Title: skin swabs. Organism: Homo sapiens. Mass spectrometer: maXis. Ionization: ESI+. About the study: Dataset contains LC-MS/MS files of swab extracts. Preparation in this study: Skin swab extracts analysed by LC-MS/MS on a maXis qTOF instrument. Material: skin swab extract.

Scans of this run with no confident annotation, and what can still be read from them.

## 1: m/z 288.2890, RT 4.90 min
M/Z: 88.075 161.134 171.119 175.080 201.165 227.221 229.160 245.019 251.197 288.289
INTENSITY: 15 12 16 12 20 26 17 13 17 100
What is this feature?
Ion formula C17H38NO2+; adduct and structure open. This scan alone may not settle the call.

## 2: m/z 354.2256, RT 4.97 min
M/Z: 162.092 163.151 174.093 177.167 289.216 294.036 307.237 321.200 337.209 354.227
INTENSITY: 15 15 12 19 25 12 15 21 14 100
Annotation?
Ion formula C17H33NNaO5+; adduct and structure open. This ion alone may not settle the call.

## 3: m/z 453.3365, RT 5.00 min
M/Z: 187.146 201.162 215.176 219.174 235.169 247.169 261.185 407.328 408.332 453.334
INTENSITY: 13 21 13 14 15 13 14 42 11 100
annotation: [C14H19+] [C15H21+] - [C15H23O+] [C15H23O2+] [C16H23O2+] [C17H25O2+] [C29H43O+ loss of CH2O2] - [C30H45O3+ (precursor)]
Annotation?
[M+H-H2O]+ of C30H46O4; best candidate, uncertain: C=C(C)C1CCC2(C(=O)O)CCC3(C)C(CCC4C5(C)CCC(=O)C(C)(C)C5C(O)CC43C)C12.
Ranked candidates: C=C(C)C1CCC2(C(=O)O)CCC3(C)C(CCC4C5(C)CCC(=O)C(C)(C)C5C(O)CC43C)C12 as [M+H-H2O]+ 0.50; CC1(C)CCC2(C(=O)O)CCC3(C)C(=C2C1)C=CC1C2(C)CCC(=O)C(C)(C)C2CCC13C as [M+H]+ 0.11; CC1CCC2(C(=O)O)CCC3(C)C(=C2C1C)C=CC1C2(C)CCC(=O)C(C)(C)C2CCC13C as [M+H]+ 0.07; Sculponeatic acid, CC1(C)C=C(CO)C2(C)C1CCC1(C)C2CC=C2C3C(O)C(C)(C)CCC3(C(=O)O)CCC21C as [M+H-H2O]+ 0.04; none of these 0.28

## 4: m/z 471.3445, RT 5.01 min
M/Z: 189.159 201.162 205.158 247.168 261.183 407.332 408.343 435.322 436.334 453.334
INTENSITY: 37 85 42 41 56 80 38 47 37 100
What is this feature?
Losses from the precursor: H2O to 453.334, 2 H2O to 435.322, CH2O2 + H2O to 407.332. No confident formula. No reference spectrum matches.

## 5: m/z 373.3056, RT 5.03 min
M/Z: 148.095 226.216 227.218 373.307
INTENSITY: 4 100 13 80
annotation: - [C14H28NO+] - [C20H41N2O4+ (precursor)]
Best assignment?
[M+H]+ of C20H40N2O4; a weak lead is CCCCCCCCCCCC(=O)NCCN(CCO)CCC(=O)OC or something close to it.
Ranked candidates for C20H40N2O4 [M+H]+: CCCCCCCCCCCC(=O)NCCN(CCO)CCC(=O)OC 0.36; CCCCCCCCCCCC(=O)NCCN(CCO)CCOC(C)=O (in silico) 0.04; CCCCCCCCCCCC(=O)NCCN(CCO)CCCC(=O)O 0.04; none of these 0.56

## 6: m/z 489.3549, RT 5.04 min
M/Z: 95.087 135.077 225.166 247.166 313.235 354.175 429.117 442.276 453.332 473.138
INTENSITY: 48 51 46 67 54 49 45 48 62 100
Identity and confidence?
Tentative composition C30H49O5+. This scan alone may not settle the call. Some main peaks are unassigned, so the spectrum may be mixed.

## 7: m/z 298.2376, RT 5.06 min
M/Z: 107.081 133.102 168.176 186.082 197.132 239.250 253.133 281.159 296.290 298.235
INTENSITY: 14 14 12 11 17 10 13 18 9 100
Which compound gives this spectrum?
Tentative composition C17H32NO3+. This scan alone may not settle the call.

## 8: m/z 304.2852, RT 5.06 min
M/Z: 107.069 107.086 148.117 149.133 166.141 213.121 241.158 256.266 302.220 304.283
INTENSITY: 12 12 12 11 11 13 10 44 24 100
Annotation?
Low-mass fragments fit 107.069 C4H11O3+. No confident formula. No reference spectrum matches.

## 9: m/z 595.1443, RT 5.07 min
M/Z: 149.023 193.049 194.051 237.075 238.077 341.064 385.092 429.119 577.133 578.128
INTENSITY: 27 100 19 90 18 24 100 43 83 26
annotation: [C8H5O3+] [C10H9O4+] - [C12H13O5+] - [C18H13O7+] [C20H17O8+] [C22H21O9+] [C30H25O12+ loss of H2O] -
Annotation?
[M+H]+ of C30H26O13; best candidate, uncertain: O=C(O)c1ccc(C(=O)OCCOC(=O)c2ccc(C(=O)OCCOC(=O)c3ccc(C(=O)OCCO)cc3)cc2)cc1.
Ranked candidates for C30H26O13 [M+H]+: O=C(O)c1ccc(C(=O)OCCOC(=O)c2ccc(C(=O)OCCOC(=O)c3ccc(C(=O)OCCO)cc3)cc2)cc1 0.59; none of these 0.41

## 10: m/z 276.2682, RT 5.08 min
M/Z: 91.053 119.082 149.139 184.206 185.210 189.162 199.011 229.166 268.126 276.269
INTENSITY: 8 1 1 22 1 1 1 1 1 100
annotation: [C7H7+] - - [C12H26N+ loss of C7H8] - [C14H21+ loss of C5H13N] - - - [C19H34N+ (precursor)]
Annotation?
[M]+ of C19H34N; a weak lead is Benzyl-dimethyl-decylammonium, CCCCCCCCCC[N+](C)(C)Cc1ccccc1 or something close to it.
Ranked candidates for C19H34N [M]+: Benzyl-dimethyl-decylammonium, CCCCCCCCCC[N+](C)(C)Cc1ccccc1 0.61; none of these 0.39

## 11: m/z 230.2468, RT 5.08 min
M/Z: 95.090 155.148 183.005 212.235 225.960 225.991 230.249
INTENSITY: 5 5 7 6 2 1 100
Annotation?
Tentative composition C14H32NO+.

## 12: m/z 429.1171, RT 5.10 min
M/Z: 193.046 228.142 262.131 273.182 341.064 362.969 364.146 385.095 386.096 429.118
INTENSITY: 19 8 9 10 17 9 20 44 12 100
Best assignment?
Tentative composition C22H21O9+. This ion alone may not settle the call.

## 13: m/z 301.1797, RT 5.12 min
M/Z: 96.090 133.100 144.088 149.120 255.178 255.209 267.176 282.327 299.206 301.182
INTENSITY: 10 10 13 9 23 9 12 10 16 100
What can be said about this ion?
Tentative composition C19H25O3+. This scan alone may not settle the call.

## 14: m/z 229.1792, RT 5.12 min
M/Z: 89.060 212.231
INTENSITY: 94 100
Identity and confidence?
Tentative composition C13H25O3+. This scan alone may not settle the call.

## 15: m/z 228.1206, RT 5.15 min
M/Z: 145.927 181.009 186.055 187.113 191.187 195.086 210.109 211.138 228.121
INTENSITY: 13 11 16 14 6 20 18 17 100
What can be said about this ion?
Ion formula C9H19NNaO4+; adduct and structure open. This ion alone may not settle the call.

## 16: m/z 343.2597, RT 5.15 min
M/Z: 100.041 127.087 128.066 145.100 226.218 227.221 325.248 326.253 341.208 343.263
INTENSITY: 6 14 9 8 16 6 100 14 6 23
annotation: [C4H6NO2+] [C6H11N2O+] - [C11H13+] [C14H28NO+] - [C18H33N2O3+ loss of H2O] - - -
What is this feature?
C18H35N2O4+; most likely C18H34N2O4 as [M+H]+. No structure assigned. This scan alone may not settle the call.

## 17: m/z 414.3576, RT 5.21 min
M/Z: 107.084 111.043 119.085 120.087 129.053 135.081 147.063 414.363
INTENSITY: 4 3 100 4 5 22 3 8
annotation: [C8H11+] - [C9H11+] - [C6H9O3+] [C9H11O+] - -
Best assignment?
Tentative composition C24H48NO4+. This scan alone may not settle the call.

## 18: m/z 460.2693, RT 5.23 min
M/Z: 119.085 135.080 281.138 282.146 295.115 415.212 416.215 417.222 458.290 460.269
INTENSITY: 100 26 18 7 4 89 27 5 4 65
annotation: [C9H11+] [C9H11O+] [C15H21O5+] - [C15H19O6+] [C24H31O6+ loss of C2H7N] - [C24H33O6+ loss of C2H5N] - [C26H38NO6+ (precursor)]
Identity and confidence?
Tentative composition C26H38NO6+.

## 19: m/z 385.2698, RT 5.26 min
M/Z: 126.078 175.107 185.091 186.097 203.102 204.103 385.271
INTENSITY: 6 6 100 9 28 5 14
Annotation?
Formula candidates: C20H37N2O5+ 0.27. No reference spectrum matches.

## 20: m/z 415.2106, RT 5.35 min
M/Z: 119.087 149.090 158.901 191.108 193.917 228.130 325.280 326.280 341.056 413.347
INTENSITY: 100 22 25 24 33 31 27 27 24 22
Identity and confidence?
Tentative composition C24H31O6+. This scan alone may not settle the call. Some main peaks are unassigned, so the spectrum may be mixed.

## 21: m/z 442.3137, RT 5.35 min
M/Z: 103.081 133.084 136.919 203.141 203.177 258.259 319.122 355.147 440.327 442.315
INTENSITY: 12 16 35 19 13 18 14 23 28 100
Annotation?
Ion formula C22H45NNaO6+; adduct and structure open. This ion alone may not settle the call. Some main peaks are unassigned, so the spectrum may be mixed.

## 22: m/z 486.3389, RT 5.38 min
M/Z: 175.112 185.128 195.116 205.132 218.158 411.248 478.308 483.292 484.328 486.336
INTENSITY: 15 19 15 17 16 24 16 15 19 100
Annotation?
Ion formula C24H49NNaO7+; adduct and structure open. This ion alone may not settle the call.

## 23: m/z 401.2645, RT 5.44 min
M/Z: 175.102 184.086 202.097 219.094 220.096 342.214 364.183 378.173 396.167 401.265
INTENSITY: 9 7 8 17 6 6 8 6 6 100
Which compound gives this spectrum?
No confident formula. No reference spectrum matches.

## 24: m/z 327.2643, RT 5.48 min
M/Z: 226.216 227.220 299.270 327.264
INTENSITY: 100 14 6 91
annotation: [C14H28NO+] - [C17H35N2O2+ loss of CO] [C18H35N2O3+ (precursor)]
Which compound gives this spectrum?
C18H35N2O3+; most likely C18H34N2O3 as [M+H]+. No structure assigned.

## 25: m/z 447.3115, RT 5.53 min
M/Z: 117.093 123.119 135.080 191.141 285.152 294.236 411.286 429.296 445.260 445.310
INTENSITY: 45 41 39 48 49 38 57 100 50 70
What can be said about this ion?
Tentative composition C27H43O5+. Some main peaks are unassigned, so the spectrum may be mixed.

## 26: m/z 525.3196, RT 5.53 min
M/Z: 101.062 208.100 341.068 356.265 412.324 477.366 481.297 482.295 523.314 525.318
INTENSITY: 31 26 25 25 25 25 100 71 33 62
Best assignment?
Tentative composition C30H46NaO6+. This ion alone may not settle the call.

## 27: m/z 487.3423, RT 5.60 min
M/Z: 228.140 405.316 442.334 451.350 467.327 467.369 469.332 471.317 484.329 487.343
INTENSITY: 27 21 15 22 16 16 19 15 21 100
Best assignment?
Tentative composition C30H47O5+.

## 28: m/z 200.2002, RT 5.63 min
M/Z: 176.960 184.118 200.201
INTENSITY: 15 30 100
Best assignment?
Tentative composition C12H26NO+. This scan alone may not settle the call.

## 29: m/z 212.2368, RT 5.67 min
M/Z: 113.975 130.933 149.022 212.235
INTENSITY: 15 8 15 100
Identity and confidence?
Tentative composition C14H30N+. Possibly formed in the source.

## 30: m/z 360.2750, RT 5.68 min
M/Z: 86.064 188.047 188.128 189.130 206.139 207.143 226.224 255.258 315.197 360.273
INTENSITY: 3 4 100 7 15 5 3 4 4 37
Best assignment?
Formula candidates: C19H38NO5+ 0.49. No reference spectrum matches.

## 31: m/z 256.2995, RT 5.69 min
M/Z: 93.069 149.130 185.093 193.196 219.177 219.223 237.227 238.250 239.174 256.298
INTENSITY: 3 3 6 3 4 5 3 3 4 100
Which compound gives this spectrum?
Tentative composition C17H38N+. This scan alone may not settle the call.

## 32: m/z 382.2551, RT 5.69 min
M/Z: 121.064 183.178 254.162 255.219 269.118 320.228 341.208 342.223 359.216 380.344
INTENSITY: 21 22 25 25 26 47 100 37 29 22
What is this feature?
Ion formula C19H37NNaO5+; adduct and structure open. This ion alone may not settle the call.

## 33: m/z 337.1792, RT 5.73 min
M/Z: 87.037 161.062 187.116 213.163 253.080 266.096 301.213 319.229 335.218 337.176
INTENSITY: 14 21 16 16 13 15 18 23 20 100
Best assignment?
Ion formula C20H26NaO3+; adduct and structure open. This ion alone may not settle the call. Some main peaks are unassigned, so the spectrum may be mixed.

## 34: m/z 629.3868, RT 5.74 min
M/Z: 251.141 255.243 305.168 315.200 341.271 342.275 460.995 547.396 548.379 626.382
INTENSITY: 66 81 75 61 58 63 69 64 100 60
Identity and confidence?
Ion formula C40H53O6+; adduct and structure open. This scan alone may not settle the call. Some main peaks are unassigned, so the spectrum may be mixed.
